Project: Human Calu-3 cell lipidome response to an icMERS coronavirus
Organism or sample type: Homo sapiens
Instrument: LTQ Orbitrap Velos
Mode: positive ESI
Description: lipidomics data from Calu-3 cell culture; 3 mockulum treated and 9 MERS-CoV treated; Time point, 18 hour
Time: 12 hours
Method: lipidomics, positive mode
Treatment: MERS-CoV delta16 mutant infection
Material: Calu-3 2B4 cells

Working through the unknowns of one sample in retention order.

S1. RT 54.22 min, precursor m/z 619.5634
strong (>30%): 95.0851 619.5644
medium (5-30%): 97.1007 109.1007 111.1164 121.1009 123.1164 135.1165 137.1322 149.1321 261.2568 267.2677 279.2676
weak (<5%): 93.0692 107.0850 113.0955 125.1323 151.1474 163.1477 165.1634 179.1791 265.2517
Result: Ion C40H75O4+, likely [M+H-H2O]+ of C40H76O5; structure open.

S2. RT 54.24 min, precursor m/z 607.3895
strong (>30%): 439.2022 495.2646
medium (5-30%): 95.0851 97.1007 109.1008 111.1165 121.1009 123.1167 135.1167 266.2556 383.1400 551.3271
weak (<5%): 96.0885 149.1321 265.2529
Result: Losses from the precursor: C4H8 to 551.3271. Ion C38H56O4P+, likely [M+H]+ of C38H55O4P; structure open.
Possible structures for C38H55O4P [M+H]+ (probability): CC(C)(C)c1ccc(OP(=O)(Oc2ccc(C(C)(C)C)cc2C(C)(C)C)Oc2ccc(C(C)(C)C)cc2C(C)(C)C)cc1 (in silico) 0.15; (2-tert-butylphenyl) bis(2,4-ditert-butylphenyl) phosphate, CC(C)(C)c1ccc(OP(=O)(Oc2ccccc2C(C)(C)C)Oc2ccc(C(C)(C)C)cc2C(C)(C)C)c(C(C)(C)C)c1 0.06; none of these 0.79

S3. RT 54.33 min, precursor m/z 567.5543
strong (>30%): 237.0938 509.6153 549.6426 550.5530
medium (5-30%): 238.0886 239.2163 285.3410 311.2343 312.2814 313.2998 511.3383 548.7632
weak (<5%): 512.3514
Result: Likely inorganic or metal-containing ion. A better scan would help confirm this.

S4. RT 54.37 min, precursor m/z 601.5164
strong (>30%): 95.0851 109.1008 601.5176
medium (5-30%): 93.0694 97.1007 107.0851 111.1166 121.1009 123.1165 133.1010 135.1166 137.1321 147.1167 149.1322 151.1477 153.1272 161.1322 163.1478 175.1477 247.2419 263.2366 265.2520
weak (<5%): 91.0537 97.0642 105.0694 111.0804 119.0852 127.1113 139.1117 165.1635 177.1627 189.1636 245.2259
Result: Ion C39H69O4+, likely [M+H-H2O]+ of C39H70O5; structure open.

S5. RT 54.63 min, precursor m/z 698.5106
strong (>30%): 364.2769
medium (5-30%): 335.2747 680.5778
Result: Composition C39H73NO7P+; not identified further. A better scan would help confirm this.

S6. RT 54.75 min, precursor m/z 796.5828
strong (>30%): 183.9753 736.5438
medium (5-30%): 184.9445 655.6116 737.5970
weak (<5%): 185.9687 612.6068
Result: Best ion formula, uncertain: C45H83NO8P+. A better scan would help confirm this.

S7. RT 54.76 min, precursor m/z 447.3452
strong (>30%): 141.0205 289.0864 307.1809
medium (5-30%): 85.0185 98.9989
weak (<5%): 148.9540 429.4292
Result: Best ion formula, uncertain: C28H47O4+. A better scan would help confirm this. Much of the strong signal is not assigned to this ion.

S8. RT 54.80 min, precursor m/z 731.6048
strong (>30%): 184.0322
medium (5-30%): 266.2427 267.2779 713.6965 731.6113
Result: Best ion formula, uncertain: C41H84N2O6P+. A better scan would help confirm this.

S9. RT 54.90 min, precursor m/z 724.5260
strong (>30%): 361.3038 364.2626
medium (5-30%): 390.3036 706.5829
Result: Best ion formula, uncertain: C41H75NO7P+.

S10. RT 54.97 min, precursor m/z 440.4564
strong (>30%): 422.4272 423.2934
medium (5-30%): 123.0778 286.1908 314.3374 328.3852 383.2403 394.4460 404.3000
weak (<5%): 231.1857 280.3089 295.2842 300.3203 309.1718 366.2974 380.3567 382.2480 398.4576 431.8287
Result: Best ion formula, uncertain: C27H58N3O+. A better scan would help confirm this.

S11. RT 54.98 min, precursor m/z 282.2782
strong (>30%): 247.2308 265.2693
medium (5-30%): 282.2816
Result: Best ion formula, uncertain: C18H36NO+. Much of the strong signal is not assigned to this ion.

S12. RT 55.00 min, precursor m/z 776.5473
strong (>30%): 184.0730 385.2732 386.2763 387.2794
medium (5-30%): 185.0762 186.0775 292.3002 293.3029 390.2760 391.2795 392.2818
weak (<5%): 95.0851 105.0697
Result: Best ion formula, uncertain: C45H77NO7P+. What was isolated is the M+2 isotope of that ion.

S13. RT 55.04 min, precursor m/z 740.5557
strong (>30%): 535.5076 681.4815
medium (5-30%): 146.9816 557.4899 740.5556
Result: Losses from the precursor: C3H9N to 681.4815. Tentatively the lipid PC O-32:1 (C40H80NO7P, [M+Na]+).

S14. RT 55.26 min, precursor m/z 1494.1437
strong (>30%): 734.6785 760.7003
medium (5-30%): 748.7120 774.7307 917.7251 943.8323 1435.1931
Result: Best ion formula, uncertain: C80H164N2NaO16P2+. Another ion of the same compound would help confirm this. Much of the strong signal is not assigned to this ion.

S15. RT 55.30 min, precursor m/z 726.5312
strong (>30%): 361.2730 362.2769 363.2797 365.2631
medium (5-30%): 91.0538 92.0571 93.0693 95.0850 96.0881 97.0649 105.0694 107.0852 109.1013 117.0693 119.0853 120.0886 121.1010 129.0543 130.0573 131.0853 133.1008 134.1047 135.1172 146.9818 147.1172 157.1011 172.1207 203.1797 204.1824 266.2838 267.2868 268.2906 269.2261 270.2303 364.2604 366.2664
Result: Best ion formula, uncertain: C41H75NO7P+. What was isolated is the M+2 isotope of that ion.

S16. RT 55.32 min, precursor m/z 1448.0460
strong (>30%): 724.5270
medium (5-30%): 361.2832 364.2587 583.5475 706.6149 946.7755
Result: Composition C82H149N2O14P2+; not identified further. Another ion of the same compound would help confirm this. Much of the strong signal is not assigned to this ion.
